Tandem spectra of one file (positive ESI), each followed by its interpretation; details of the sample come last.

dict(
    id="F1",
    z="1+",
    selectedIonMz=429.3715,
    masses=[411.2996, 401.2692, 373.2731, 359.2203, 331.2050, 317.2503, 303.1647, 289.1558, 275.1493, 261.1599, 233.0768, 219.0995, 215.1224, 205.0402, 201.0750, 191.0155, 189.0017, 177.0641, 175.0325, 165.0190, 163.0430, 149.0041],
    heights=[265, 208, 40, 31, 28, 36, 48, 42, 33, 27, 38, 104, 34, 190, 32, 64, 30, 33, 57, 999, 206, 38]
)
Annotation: The ion is C29H49O2+. This scan alone may not settle the call. Much of the strong signal is not assigned to this ion. Observed at 15.8 min.

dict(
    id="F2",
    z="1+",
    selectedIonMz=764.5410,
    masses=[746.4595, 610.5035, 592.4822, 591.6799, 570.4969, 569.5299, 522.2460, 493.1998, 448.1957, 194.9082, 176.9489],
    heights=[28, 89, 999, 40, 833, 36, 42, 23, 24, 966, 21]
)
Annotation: Tentative composition C40H79NO10P+. This scan alone may not settle the call. Observed at 15.8 min.

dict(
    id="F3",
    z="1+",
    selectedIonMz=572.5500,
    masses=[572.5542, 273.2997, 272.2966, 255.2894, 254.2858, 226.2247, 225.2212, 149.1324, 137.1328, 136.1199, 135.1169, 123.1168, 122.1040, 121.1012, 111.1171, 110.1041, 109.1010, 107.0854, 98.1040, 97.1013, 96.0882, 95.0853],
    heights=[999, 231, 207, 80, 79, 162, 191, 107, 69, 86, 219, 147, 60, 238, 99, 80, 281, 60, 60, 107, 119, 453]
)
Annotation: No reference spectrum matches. No formula scored well. Low-mass fragments fit 149.1324 C11H17+, 137.1328 C10H17+, 135.1169 C10H15+, 123.1168 C9H15+, 121.1012 C9H13+, 111.1171 C8H15+, 109.1010 C8H13+, 107.0854 C8H11+, 97.1013 C7H13+, 95.0853 C7H11+. Observed at 16.0 min.

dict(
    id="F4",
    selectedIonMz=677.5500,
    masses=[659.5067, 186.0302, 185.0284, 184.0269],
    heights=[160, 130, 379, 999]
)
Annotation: Reads as inorganic or metal-containing ion. This scan alone may not settle the call. Observed at 16.1 min.

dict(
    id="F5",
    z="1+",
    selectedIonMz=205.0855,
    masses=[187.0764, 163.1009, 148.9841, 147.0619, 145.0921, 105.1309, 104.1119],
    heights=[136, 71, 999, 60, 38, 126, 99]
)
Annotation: Tentative composition C12H13O3+. This scan alone may not settle the call. Much of the strong signal is not assigned to this ion. Observed at 16.1 min.

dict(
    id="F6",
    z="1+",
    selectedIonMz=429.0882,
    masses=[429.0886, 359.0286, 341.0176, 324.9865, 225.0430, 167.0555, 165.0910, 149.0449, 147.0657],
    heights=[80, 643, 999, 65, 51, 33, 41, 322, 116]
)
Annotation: Reads as siloxane background ion. Observed at 16.1 min.

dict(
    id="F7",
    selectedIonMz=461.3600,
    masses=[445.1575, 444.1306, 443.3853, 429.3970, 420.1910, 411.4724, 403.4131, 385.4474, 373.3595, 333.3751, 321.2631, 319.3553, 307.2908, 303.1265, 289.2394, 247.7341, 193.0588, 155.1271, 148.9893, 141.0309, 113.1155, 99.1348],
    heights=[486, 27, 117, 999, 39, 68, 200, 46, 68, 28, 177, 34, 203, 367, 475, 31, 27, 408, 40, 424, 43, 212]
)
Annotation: Tentative composition C29H49O4+. This scan alone may not settle the call. Much of the strong signal is not assigned to this ion. Observed at 16.2 min.

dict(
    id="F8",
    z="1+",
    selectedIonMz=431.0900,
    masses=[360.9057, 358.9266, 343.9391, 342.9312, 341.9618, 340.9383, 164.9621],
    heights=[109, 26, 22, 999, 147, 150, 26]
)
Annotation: Reads as inorganic or metal-containing ion. This scan alone may not settle the call. Observed at 16.2 min.

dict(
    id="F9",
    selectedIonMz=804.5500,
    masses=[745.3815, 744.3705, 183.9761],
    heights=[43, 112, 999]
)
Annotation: Tentative composition C46H79NO8P+. Observed at 16.2 min.

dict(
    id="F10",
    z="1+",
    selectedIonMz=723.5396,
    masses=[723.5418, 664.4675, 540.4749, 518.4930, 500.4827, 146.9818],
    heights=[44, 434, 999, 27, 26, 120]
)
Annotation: A weak lead: SM 34:2;O2, C39H77N2O6P, [M+Na]+. Observed at 16.3 min.
Assigned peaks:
146.9818: C2H5NaO4P+
664.4675: C36H68NNaO6P+
723.5418: C39H77N2NaO6P+ (precursor)

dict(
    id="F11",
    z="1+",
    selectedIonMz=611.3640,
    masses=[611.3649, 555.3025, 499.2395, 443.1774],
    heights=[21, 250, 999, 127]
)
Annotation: Tentative composition C40H52O3P+. Class: Benzene and substituted derivatives. Observed at 16.3 min.
Assigned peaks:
443.1774: C28H28O3P+
499.2395: C32H36O3P+
555.3025: C36H44O3P+
611.3649: C40H52O3P+ (precursor)
Possible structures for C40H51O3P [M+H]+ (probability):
CC(C)(C)c1ccc(OP(Oc2ccc(-c3ccccc3)cc2)Oc2ccc(C(C)(C)C)cc2C(C)(C)C)c(C(C)(C)C)c1 (in silico) 0.10
not listed 0.90

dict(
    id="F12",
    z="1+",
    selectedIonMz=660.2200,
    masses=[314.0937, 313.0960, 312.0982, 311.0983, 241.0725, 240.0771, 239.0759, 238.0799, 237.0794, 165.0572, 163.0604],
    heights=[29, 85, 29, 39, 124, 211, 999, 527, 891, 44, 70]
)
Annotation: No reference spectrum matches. Ranked ion formulas (unconfirmed): C31H38N3O11S+ (98% of fragment height). Observed at 16.5 min.

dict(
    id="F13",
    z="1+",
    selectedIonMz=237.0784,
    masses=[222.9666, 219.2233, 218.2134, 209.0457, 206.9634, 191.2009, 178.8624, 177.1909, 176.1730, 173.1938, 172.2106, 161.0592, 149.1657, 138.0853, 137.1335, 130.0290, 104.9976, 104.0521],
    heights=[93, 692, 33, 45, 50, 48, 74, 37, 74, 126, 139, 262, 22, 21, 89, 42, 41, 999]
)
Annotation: Tentative composition C12H14ClN2O+. This scan alone may not settle the call. Much of the strong signal is not assigned to this ion. Observed at 16.5 min.

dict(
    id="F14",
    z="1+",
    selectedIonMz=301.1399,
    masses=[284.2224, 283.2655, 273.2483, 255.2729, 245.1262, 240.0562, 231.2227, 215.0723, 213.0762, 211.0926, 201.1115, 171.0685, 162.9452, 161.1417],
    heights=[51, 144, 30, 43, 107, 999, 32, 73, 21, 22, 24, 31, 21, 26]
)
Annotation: Tentative composition C16H22NaO4+. This scan alone may not settle the call. Observed at 16.6 min.

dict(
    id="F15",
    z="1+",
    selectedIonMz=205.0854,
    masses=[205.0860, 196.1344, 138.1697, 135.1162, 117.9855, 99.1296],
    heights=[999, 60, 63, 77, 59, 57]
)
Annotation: Tentative composition C12H13O3+. This scan alone may not settle the call. Observed at 16.6 min.

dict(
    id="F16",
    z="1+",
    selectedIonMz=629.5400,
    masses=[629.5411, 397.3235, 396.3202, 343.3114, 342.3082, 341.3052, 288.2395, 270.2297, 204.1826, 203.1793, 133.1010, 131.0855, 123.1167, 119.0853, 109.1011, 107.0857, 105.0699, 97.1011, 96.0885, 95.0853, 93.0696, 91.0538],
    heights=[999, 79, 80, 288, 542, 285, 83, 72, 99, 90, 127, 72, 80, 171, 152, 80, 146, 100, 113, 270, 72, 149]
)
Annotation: Tentative composition C41H71O4+. Class: Glycerolipids. What was isolated is the M+2 isotope of that ion. Observed at 16.9 min.

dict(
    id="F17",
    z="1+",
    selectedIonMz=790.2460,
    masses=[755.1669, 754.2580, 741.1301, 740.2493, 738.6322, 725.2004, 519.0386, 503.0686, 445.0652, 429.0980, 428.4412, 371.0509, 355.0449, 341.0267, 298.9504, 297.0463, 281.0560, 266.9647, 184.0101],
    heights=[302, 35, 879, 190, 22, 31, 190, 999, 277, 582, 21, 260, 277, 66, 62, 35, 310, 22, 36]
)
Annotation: Reads as siloxane background ion. This scan alone may not settle the call. Observed at 17.0 min.

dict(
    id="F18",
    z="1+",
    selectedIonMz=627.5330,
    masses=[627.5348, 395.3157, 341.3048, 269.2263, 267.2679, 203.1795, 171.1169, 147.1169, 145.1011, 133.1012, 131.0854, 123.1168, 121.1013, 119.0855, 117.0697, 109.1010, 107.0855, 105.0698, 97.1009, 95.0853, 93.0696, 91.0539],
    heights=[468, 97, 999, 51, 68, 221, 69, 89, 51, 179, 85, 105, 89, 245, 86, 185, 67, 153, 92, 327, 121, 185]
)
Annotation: Tentative composition C41H71O4+. Observed at 17.0 min.
Assigned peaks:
91.0539: C7H7+
93.0696: C7H9+
95.0853: C7H11+
97.1009: C7H13+
105.0698: C8H9+
107.0855: C8H11+
109.1010: C8H13+
117.0697: C9H9+
119.0855: C9H11+
121.1013: C9H13+
123.1168: C9H15+
131.0854: C10H11+
133.1012: C10H13+
145.1011: C11H13+
147.1169: C11H15+
171.1169: C13H15+
203.1795: C15H23+
267.2679: C18H35O+
269.2263: C20H29+
341.3048: C21H41O3+
395.3157: C24H43O4+
627.5348: C41H71O4+ (precursor)

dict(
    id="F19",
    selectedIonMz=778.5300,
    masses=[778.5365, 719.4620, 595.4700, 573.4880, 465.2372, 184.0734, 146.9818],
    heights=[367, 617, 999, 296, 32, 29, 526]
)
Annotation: Tentative composition C42H78NNaO8P+. Class: Glycerophospholipids. Observed at 17.1 min.
Assigned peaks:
146.9818: C2H5NaO4P+
573.4880: C37H65O4+
719.4620: C39H69NaO8P+
778.5365: C42H78NNaO8P+ (precursor)

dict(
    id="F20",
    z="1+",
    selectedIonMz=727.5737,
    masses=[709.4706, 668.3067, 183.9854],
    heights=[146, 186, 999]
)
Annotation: Tentative composition C41H80N2O6P+. This scan alone may not settle the call. Much of the strong signal is not assigned to this ion. Observed at 17.1 min.

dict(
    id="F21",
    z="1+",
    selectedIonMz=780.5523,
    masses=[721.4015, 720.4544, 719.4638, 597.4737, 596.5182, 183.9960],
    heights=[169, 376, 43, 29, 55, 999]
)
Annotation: Tentative composition C44H79NO8P+. This scan alone may not settle the call. Observed at 17.1 min.

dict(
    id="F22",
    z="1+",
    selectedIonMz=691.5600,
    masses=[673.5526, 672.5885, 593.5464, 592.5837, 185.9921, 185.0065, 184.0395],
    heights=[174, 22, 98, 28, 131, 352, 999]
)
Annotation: Reads as inorganic or metal-containing ion. This scan alone may not settle the call. Observed at 17.2 min.

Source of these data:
Mass spectrometer: LTQ Velos ETD
Method: LC-MS/MS lipidomics positive mode
Run type: pooled QC
Dataset: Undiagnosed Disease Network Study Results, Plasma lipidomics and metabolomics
